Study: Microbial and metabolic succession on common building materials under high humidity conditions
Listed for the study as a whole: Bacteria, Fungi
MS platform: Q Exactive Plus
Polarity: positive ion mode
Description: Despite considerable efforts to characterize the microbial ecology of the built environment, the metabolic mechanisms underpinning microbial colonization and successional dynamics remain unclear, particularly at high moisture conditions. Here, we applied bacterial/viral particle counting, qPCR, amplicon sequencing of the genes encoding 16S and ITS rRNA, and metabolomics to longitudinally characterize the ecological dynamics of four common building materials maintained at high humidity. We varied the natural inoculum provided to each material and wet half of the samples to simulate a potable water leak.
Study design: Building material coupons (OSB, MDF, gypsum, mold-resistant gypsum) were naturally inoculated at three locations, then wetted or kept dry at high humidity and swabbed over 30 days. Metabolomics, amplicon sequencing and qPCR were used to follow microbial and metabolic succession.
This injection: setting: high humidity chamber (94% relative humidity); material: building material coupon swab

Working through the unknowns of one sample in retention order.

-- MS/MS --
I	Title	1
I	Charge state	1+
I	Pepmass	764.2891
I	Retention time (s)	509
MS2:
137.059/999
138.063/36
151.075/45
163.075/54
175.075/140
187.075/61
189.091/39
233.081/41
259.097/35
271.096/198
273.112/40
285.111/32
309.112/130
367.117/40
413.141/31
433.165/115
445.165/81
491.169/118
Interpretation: [M+NH4]+ of C40H42O14; a weak lead is COc1cc(CC2COC(=O)C2(O)Cc2cc(OC)c(O)c(-c3cc(CC4COC(=O)C4(O)Cc4ccc(O)c(OC)c4)cc(OC)c3O)c2)ccc1O or something close to it. Likely class: Furanoid lignans.
Assigned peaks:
  137.059 C8H9O2+
  151.075 C9H11O2+
  163.075 C10H11O2+
  175.075 C11H11O2+
  187.075 C12H11O2+
  233.081 C13H13O4+
  271.096 C16H15O4+
  273.112 C16H17O4+
  309.112 C19H17O4+
  433.165 C26H25O6+
  445.165 C27H25O6+
  491.169 C28H27O8+

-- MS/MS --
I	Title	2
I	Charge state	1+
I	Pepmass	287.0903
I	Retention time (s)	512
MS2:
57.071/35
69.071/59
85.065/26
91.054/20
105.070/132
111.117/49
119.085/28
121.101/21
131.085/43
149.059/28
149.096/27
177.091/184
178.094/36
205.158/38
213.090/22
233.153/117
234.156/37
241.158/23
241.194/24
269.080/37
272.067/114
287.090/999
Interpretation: C16H15O5+; most likely C16H14O5 as [M+H]+. No structure assigned.

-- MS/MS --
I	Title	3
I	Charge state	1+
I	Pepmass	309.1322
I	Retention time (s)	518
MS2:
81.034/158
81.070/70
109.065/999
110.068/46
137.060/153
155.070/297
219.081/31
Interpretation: C16H21O6+; most likely C16H20O6 as [M+H]+. No structure assigned. Likely class: Macrolides and analogues.
Assigned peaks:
  81.034 C5H5O+
  81.070 C6H9+
  109.065 C7H9O+
  137.060 C8H9O2+ (C8H12O4 lost)
  155.070 C8H11O3+ (C8H10O3 lost)
Possible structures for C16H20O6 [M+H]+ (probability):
  pyrenophorin, CC1CCC(=O)C=CC(=O)OC(C)CCC(=O)C=CC(=O)O1 (0.40)
  C=C(C)C(=O)OCCCC(=O)OC1C2CC3C(=O)OC1C3C2 (0.05)
  something else (0.55)

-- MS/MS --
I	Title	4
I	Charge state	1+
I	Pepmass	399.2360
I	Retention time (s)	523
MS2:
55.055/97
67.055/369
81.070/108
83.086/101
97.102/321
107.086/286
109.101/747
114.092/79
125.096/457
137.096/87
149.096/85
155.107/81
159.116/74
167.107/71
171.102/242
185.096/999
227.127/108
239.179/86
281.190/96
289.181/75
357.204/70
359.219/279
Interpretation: Formula candidates: C21H35O7+ 0.74. If C21H35O7+: fragment formulas: 281.190 C20H25O+, 239.179 C18H23+, 227.127 C12H19O4+, 185.096 C13H13O+, 171.102 C9H15O3+, 167.107 C10H15O2+, 159.116 C12H15+, 155.107 C9H15O2+, 149.096 C10H13O+, 137.096 C9H13O+, 125.096 C8H13O+, 109.101 C8H13+, 107.086 C8H11+, 97.102 C7H13+, 83.086 C6H11+, 81.070 C6H9+, 67.055 C5H7+, 55.055 C4H7+.

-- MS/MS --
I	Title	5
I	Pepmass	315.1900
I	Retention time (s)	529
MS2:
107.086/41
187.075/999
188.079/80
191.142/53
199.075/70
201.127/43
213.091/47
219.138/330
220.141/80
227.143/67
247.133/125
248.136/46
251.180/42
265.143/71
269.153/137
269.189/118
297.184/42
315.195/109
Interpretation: Probably not a sample metabolite as such: calcium adduct ion, CaC15H33NOS+.

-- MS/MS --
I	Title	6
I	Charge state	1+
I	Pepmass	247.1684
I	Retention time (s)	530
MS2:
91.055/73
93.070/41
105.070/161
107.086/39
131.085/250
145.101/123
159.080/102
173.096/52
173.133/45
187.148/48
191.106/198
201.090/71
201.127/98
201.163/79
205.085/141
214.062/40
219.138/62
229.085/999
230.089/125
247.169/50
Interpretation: Tentative composition C16H23O2+. Some main peaks are unassigned, so the spectrum may be mixed.

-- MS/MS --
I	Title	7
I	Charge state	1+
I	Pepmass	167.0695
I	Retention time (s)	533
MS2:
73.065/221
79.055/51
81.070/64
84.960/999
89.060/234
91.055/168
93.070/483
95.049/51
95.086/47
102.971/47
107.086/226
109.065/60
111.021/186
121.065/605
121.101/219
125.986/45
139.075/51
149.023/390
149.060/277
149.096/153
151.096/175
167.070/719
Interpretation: C9H11O3+; most likely C9H10O3 as [M+H]+. No structure assigned.

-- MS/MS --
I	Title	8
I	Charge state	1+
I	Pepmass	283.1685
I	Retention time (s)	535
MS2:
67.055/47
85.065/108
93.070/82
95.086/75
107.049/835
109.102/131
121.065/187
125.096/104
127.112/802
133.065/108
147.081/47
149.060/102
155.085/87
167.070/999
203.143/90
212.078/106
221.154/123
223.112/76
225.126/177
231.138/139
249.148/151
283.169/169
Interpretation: Tentative composition C19H23O2+.
Assigned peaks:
  67.055 C5H7+
  85.065 C5H9O+ (C14H14O lost)
  93.070 C7H9+ (C12H14O2 lost)
  95.086 C7H11+ (C12H12O2 lost)
  107.049 C7H7O+ (C12H16O lost)
  109.102 C8H13+ (C11H10O2 lost)
  121.065 C8H9O+ (C11H14O lost)
  125.096 C8H13O+ (C11H10O lost)
  127.112 C8H15O+ (C11H8O lost)
  133.065 C9H9O+ (C10H14O lost)
  147.081 C10H11O+ (C9H12O lost)
  149.060 C9H9O2+ (C10H14 lost)
  155.085 C12H11+ (C7H12O2 lost)
  203.143 C14H19O+ (C5H4O lost)
  223.112 C16H15O+ (C3H8O lost)
  225.126 C16H17O+ (C3H6O lost)
  231.138 C15H19O2+ (C4H4 lost)
  283.169 precursor

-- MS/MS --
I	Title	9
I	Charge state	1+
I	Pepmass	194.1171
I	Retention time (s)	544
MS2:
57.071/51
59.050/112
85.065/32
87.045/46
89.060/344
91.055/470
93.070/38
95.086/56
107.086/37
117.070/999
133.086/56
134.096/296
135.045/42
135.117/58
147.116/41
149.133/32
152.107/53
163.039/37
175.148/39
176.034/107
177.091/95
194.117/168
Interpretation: C11H16NO2+; most likely C11H15NO2 as [M+H]+. No structure assigned.
Assigned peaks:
  57.071 C4H9+ (C7H7NO2 lost)
  59.050 C3H7O+ (C8H9NO lost)
  87.045 C4H7O2+ (C7H9N lost)
  91.055 C7H7+ (C4H9NO2 lost)
  95.086 C7H11+ (C4H5NO2 lost)
  117.070 C9H9+ (C2H7NO2 lost)
  134.096 C9H12N+ (C2H4O2 lost)
  135.045 C8H7O2+ (C3H9N lost)
  135.117 C10H15+ (CHNO2 lost)
  152.107 C9H14NO+ (C2H2O lost)
  177.091 C11H13O2+ (NH3 lost)
  194.117 precursor
Possible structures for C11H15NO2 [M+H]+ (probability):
  (2-amino-3-phenylpropyl) acetate, CC(=O)OCC(N)Cc1ccccc1 (in silico) (0.14)
  something else (0.86)

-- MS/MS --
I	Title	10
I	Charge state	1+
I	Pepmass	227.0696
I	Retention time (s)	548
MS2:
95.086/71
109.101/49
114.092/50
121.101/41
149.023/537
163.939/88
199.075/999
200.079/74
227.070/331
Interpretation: Tentative composition C14H11O3+.
Assigned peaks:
  149.023 C8H5O3+ (C6H6 lost)
  199.075 C13H11O2+ (CO lost)
  227.070 precursor

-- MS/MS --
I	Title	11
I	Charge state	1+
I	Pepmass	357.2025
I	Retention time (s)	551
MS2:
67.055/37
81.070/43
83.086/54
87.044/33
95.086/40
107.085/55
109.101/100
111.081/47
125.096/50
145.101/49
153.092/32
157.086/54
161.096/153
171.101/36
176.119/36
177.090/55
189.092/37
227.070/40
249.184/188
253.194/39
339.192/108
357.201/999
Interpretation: C20H30NaO4+; most likely C20H30O4 as [M+Na]+. No structure assigned.
Assigned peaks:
  67.055 C5H7+
  81.070 C6H9+
  83.086 C6H11+
  87.044 C4H7O2+
  95.086 C7H11+
  107.085 C8H11+
  109.101 C8H13+
  111.081 C7H11O+
  125.096 C8H13O+
  145.101 C11H13+
  153.092 C9H13O2+
  157.086 C8H13O3+
  161.096 C11H13O+ (C9H17NaO3 lost)
  171.101 C9H15O3+ (C11H15NaO lost)
  176.119 C12H16O+•
  177.090 C11H13O2+ (C9H17NaO2 lost)
  189.092 C12H13O2+ (C8H17NaO2 lost)
  249.184 C16H25O2+ (C4H5NaO2 lost)
  253.194 C19H25+ (CH5NaO4 lost)
  339.192 C20H28NaO3+ (H2O lost)
  357.201 precursor

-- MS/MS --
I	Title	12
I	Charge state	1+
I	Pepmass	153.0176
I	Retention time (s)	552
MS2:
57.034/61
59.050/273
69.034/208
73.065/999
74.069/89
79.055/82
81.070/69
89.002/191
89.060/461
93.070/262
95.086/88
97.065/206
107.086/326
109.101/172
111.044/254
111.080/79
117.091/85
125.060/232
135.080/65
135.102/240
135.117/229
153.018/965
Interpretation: Tentative composition C7H5O4+. Some main peaks are unassigned, so the spectrum may be mixed.

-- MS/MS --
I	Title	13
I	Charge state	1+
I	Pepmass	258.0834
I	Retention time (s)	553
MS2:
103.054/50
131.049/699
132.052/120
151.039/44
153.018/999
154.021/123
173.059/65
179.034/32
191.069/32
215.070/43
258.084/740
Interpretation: [M+H]+ of C15H12O4; a weak lead is Pinocembrin, O=C1CC(c2ccccc2)Oc2cc(O)cc(O)c21 or something close to it. What was isolated is the M+1 isotope of that ion.

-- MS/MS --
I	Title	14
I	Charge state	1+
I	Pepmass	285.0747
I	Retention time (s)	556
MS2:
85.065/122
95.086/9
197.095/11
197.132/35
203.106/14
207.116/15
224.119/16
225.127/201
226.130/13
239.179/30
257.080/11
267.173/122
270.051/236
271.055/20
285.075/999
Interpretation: C16H13O5+; most likely C16H12O5 as [M+H]+. No structure assigned.

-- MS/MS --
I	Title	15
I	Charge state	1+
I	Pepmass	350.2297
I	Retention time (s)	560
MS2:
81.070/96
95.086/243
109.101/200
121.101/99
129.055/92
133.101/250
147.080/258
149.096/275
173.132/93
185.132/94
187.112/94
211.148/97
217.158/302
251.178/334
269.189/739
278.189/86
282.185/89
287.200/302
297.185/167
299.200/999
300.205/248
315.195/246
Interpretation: C20H32NO4+; most likely C20H28O4 as [M+NH4]+. No structure assigned. Likely class: Prenol lipids.
Assigned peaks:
  81.070 C6H9+
  95.086 C7H11+
  109.101 C8H13+
  121.101 C9H13+
  129.055 C6H9O3+
  133.101 C10H13+
  147.080 C10H11O+
  149.096 C10H13O+
  173.132 C13H17+ (C7H15NO4 lost)
  185.132 C14H17+ (C6H15NO4 lost)
  187.112 C13H15O+ (C7H17NO3 lost)
  217.158 C15H21O+ (C5H11NO3 lost)
  251.178 C19H23+ (CH9NO4 lost)
  269.189 C19H25O+ (CH7NO3 lost)
  278.189 C20H24N+ (H8O4 lost)
  282.185 C19H24NO+ (CH8O3 lost)
  287.200 C19H27O2+ (CH5NO2 lost)
  297.185 C20H25O2+ (2 H2O + NH3 lost)
  315.195 C20H27O3+ (H2O + NH3 lost)
Possible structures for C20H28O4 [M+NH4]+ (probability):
  CC(C)c1ccc2c(c1)C(OO)CC1C(C)(C(=O)O)CCCC21C (0.06)
  CC(C)(O)c1ccc2c(c1)C(O)CC1C(C)(C(=O)O)CCCC21C (0.06)
  something else (0.88)

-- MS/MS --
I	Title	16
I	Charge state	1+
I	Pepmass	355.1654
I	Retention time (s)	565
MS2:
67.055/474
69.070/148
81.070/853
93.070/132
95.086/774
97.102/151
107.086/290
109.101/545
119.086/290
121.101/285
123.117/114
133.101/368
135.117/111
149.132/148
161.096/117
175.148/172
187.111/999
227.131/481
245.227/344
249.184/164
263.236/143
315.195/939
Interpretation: C20H28KO3+; most likely C20H28O3 as [M+K]+. No structure assigned.
Assigned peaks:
  67.055 C5H7+
  69.070 C5H9+
  81.070 C6H9+
  93.070 C7H9+
  95.086 C7H11+
  97.102 C7H13+
  107.086 C8H11+
  109.101 C8H13+
  119.086 C9H11+
  121.101 C9H13+
  123.117 C9H15+
  133.101 C10H13+
  135.117 C10H15+
  149.132 C11H17+
  161.096 C11H13O+ (C9H15KO2 lost)
  175.148 C13H19+ (C7H9KO3 lost)
  187.111 C13H15O+ (C7H13KO2 lost)
  249.184 C16H25O2+ (C4H3KO lost)
  315.195 C20H27O3+ (HK lost)

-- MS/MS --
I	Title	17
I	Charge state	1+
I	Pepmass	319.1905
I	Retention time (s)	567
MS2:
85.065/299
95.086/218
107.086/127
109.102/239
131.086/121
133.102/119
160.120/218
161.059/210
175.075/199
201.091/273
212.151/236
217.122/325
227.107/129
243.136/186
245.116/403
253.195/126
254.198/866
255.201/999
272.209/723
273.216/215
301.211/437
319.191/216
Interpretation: Ion formula C19H27O4+; adduct and structure open. This scan alone may not settle the call.

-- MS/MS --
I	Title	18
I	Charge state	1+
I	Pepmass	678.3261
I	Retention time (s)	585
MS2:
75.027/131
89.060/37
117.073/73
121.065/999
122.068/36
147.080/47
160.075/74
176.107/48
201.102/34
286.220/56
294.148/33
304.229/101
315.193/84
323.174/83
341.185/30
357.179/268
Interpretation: Tentative composition C39H44N5O6+.
Assigned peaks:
  121.065 C8H9O+
  147.080 C10H11O+
  160.075 C10H10NO+
  176.107 C11H14NO+

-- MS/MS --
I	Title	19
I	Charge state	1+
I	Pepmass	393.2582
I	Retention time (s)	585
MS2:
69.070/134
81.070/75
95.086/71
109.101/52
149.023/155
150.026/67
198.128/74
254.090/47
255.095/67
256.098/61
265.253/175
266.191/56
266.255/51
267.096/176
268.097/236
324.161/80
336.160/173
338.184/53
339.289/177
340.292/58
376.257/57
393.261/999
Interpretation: Low-mass fragments fit 109.101 C8H13+, 95.086 C7H11+, 81.070 C6H9+, 69.070 C5H9+.

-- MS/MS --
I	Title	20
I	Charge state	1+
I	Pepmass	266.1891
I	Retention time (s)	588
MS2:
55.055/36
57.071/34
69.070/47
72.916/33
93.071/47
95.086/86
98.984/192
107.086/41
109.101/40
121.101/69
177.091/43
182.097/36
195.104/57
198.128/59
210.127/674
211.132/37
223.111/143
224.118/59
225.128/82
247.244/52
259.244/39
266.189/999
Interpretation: C19H24N+; most likely C19H23N as [M+H]+. No structure assigned. This scan alone may not settle the call.
Assigned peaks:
  55.055 C4H7+
  57.071 C4H9+
  69.070 C5H9+ (C14H15N lost)
  93.071 C7H9+ (C12H15N lost)
  95.086 C7H11+ (C12H13N lost)
  107.086 C8H11+ (C11H13N lost)
  109.101 C8H13+ (C11H11N lost)
  121.101 C9H13+ (C10H11N lost)
  182.097 C13H12N+ (C6H12 lost)
  198.128 C14H16N+ (C5H8 lost)
  210.127 C15H16N+ (C4H8 lost)
  266.189 precursor

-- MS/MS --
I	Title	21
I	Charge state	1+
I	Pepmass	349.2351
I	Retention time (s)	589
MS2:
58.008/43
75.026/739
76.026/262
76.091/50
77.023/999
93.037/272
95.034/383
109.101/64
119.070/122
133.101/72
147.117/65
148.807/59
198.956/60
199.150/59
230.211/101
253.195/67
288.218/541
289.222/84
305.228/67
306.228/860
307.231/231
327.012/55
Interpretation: Low-mass fragments fit 147.117 C11H15+, 133.101 C10H13+, 119.070 C5H11O3+, 109.101 C8H13+, 77.023 C2H5O3+.

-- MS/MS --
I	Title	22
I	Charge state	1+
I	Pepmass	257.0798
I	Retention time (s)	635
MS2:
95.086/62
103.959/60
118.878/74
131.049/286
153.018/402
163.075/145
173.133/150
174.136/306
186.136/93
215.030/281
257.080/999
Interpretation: Tentatively Pinocembrin, O=C1CC(c2ccccc2)Oc2cc(O)cc(O)c21 (C15H12O4, [M+H]+).
